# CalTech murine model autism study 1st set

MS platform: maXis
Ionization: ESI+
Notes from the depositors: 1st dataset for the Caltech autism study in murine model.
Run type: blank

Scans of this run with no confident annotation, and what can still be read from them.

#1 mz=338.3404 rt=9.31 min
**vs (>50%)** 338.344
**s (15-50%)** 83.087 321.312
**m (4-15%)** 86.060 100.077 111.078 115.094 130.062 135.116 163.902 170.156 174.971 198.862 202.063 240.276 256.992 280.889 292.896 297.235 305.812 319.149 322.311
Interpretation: Losses from the precursor: NH3 to 321.312. Small ions: 86.060 C4H8NO+.

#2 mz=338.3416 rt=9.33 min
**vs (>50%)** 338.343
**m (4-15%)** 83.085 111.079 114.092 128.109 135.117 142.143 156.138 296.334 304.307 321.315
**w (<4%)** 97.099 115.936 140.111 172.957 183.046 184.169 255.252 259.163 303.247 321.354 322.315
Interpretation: Ion formula probably C22H44NO+.

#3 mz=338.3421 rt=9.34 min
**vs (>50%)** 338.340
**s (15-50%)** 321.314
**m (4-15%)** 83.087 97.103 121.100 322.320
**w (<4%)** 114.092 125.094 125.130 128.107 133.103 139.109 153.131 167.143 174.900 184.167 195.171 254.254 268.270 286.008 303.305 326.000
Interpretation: Likely the lipid FA 22:1 amide (C22H43NO, [M+H]+).

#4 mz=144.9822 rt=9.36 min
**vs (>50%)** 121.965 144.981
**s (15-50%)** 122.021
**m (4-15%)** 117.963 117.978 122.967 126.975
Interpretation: Likely inorganic or metal-containing ion. Confidence 0.80.

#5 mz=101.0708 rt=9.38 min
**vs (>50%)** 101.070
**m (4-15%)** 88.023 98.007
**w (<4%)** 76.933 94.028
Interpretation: Ion formula probably C4H9N2O+.

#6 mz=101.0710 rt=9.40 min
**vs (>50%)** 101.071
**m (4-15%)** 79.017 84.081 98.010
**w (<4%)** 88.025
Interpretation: Ion formula probably C4H9N2O+. This scan alone may not settle the call.

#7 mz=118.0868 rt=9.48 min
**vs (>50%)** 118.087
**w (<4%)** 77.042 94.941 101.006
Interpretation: Ion formula C5H12NO2+; adduct and structure open. This scan alone may not settle the call.

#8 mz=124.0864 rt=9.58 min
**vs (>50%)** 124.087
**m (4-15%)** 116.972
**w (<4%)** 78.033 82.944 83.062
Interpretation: Ion formula probably C6H10N3+.

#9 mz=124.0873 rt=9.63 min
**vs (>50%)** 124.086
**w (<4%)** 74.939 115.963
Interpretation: Ion formula probably C6H10N3+. This scan alone may not settle the call.

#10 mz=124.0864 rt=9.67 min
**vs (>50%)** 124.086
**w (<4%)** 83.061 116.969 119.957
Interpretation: Ion formula probably C6H10N3+.

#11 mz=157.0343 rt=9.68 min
**vs (>50%)** 79.021 [C2H7OS+]
**m (4-15%)** 111.120 115.050 133.973 139.115
Interpretation: Ion formula C4H13O2S2+; adduct and structure open. This scan alone may not settle the call. Confidence 0.96.

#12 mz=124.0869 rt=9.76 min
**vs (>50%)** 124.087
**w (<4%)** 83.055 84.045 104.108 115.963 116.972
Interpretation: Ion formula probably C6H10N3+.

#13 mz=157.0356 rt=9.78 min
**vs (>50%)** 79.021 [C2H7OS+]
**m (4-15%)** 97.103 115.969 149.964 157.034 [precursor]
**w (<4%)** 133.969
Interpretation: Ion formula C4H13O2S2+; adduct and structure open. This scan alone may not settle the call. Confidence 0.97.

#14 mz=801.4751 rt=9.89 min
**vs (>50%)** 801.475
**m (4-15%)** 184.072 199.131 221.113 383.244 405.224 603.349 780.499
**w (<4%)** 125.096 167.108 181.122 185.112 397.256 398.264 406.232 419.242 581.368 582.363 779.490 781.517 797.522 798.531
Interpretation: Small ions: 125.096 C8H13O+. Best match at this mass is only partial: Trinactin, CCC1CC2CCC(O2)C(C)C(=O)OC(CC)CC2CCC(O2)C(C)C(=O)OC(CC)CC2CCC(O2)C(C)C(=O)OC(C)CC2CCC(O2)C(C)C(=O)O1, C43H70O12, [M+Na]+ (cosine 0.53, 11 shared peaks).

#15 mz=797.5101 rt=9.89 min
**vs (>50%)** 181.121 [C11H17O2+] 199.133 [C11H19O3+]
**s (15-50%)** 125.096 [C8H13O+] 143.071 [C7H11O3+] 167.106 [C10H15O2+] 184.072 [C9H12O4+•] 185.117 [C10H17O3+] 221.114 383.243 [C21H35O6+] 405.222 [C30H29O+] 419.243 [C24H35O6+] 581.369 [C32H53O9+] 603.341 779.503 780.502 [C43H72O12+•]
**m (4-15%)** 111.080 [C7H11O+] 182.122 200.133 222.113 397.253 [C29H33O+] 779.391 781.493
Interpretation: Ion formula probably C43H73O13+. Confidence 0.61.
Ranked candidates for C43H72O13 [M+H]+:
  CCC(O)CC1CCC(C(C)C(=O)OC(CC)CC2CCC(C(C)C(=O)OC(C)CC3CCC(C(C)C(=O)OC(CC)CC4CCC(C(C)C(=O)O)O4)O3)O2)O1, p=0.18
  none of these, p=0.82
